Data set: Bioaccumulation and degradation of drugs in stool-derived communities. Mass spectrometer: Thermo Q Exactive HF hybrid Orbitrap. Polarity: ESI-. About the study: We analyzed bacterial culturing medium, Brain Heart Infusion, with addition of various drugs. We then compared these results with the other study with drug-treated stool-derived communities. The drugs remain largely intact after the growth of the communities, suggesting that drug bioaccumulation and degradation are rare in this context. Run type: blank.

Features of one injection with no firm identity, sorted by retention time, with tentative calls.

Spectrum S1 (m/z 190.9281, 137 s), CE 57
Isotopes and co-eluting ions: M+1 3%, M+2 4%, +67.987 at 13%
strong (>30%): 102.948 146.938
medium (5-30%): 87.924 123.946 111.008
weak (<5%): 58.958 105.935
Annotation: Reads as inorganic or metal-containing ion. Estimated probability 0.80.

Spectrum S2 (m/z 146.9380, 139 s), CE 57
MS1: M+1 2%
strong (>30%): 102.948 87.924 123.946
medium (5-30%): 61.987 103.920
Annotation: Reads as inorganic or metal-containing ion. Estimated probability 0.80.

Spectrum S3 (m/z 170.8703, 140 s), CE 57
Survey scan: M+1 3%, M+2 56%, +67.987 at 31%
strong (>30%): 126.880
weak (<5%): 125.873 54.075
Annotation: Reads as inorganic or metal-containing ion. This scan alone may not settle the call. Estimated probability 0.78.

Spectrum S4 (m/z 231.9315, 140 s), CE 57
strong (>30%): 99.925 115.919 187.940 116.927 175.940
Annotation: Reads as inorganic or metal-containing ion. Estimated probability 0.65.

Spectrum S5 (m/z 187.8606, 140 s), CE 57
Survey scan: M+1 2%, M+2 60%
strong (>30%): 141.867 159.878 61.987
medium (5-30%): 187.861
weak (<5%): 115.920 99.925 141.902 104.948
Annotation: Reads as inorganic or metal-containing ion. Estimated probability 0.80.

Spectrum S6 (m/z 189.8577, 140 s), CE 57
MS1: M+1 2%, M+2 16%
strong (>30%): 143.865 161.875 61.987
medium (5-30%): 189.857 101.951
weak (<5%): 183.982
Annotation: Reads as inorganic or metal-containing ion. This scan alone may not settle the call. Estimated probability 0.78.

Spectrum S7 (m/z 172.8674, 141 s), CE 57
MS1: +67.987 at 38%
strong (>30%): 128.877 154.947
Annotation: Reads as inorganic or metal-containing ion. This scan alone may not settle the call. Estimated probability 0.78.

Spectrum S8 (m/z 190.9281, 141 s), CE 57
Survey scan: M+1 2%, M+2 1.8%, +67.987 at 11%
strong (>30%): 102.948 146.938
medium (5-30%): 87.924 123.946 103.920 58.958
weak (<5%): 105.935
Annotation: Reads as inorganic or metal-containing ion. Estimated probability 0.80.

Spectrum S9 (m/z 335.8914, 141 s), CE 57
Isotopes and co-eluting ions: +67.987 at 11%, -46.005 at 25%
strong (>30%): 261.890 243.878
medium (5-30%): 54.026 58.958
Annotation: Reads as inorganic or metal-containing ion. Estimated probability 0.65.

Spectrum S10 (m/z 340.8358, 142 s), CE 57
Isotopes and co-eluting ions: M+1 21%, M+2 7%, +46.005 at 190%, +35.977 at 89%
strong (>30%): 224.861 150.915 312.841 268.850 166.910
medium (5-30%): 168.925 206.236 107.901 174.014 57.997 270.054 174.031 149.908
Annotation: Reads as inorganic or metal-containing ion. Estimated probability 0.80.

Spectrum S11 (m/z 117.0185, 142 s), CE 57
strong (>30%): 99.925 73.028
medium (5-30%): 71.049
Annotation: Reads as inorganic or metal-containing ion. Estimated probability 0.80.

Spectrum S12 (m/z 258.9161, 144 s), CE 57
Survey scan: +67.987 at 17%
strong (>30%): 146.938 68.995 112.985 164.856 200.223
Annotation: Reads as inorganic or metal-containing ion. Estimated probability 0.65.

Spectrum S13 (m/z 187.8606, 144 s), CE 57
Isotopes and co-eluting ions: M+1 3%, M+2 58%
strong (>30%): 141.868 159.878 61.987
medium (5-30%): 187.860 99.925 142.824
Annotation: Reads as inorganic or metal-containing ion. Estimated probability 0.80.

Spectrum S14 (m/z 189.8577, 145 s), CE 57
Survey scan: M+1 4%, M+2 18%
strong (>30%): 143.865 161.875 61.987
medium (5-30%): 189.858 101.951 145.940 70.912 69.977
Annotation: Reads as inorganic or metal-containing ion. This scan alone may not settle the call. Estimated probability 0.78.

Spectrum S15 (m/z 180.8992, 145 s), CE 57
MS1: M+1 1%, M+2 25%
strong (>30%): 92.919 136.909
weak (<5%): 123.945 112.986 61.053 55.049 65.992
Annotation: Reads as inorganic or metal-containing ion. Estimated probability 0.80.

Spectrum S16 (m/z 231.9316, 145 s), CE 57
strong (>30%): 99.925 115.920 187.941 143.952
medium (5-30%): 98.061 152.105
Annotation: Reads as inorganic or metal-containing ion. Estimated probability 0.80.

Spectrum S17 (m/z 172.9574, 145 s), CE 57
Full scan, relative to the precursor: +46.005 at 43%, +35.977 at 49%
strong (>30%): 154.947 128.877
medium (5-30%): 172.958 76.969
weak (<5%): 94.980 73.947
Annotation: Reads as inorganic or metal-containing ion. This scan alone may not settle the call. Estimated probability 0.78.

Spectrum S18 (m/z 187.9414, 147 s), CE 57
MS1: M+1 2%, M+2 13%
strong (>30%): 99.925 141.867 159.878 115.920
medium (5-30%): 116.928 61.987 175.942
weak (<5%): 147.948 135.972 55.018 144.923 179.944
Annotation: Reads as inorganic or metal-containing ion. Estimated probability 0.80.

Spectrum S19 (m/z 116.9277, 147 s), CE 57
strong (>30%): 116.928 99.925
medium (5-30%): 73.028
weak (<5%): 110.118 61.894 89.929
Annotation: Reads as inorganic or metal-containing ion. Estimated probability 0.65.

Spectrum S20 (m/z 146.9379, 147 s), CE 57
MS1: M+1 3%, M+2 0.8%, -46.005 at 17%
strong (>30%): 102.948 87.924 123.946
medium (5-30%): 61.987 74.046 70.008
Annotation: Reads as inorganic or metal-containing ion. Estimated probability 0.80.

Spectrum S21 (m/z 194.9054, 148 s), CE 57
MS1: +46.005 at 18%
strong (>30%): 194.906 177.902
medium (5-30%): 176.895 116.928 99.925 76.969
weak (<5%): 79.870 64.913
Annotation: Reads as inorganic or metal-containing ion. Estimated probability 0.80.

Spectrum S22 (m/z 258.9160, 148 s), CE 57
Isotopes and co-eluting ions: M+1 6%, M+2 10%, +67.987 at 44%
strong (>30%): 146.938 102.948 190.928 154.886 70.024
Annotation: Reads as inorganic or metal-containing ion. Estimated probability 0.65.

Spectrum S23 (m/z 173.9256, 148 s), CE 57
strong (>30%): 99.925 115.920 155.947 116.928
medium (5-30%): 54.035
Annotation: Reads as metal adduct ion. Estimated probability 0.86.

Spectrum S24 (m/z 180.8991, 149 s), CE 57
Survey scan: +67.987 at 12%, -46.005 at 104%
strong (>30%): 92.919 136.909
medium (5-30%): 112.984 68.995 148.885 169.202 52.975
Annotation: Reads as inorganic or metal-containing ion. This scan alone may not settle the call. Estimated probability 0.78.

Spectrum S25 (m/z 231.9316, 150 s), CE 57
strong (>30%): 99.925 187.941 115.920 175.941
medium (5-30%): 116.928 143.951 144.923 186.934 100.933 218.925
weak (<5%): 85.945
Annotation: Reads as inorganic or metal-containing ion. Estimated probability 0.80.

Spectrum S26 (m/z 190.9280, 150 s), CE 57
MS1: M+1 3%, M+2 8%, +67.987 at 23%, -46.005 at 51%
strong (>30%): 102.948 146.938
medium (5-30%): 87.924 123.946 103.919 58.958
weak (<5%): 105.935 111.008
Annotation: Reads as inorganic or metal-containing ion. Estimated probability 0.80.

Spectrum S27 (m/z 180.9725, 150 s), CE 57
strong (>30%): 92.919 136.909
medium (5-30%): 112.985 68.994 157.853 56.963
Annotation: Reads as inorganic or metal-containing ion. Estimated probability 0.80. The spectrum may be mixed.

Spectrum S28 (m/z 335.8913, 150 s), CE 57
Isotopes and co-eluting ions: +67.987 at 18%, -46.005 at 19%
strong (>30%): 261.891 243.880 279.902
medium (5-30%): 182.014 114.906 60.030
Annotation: Reads as inorganic or metal-containing ion. This scan alone may not settle the call. Estimated probability 0.78.

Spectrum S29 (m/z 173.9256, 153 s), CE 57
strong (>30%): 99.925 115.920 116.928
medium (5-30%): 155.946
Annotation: Reads as metal adduct ion. Estimated probability 0.86.
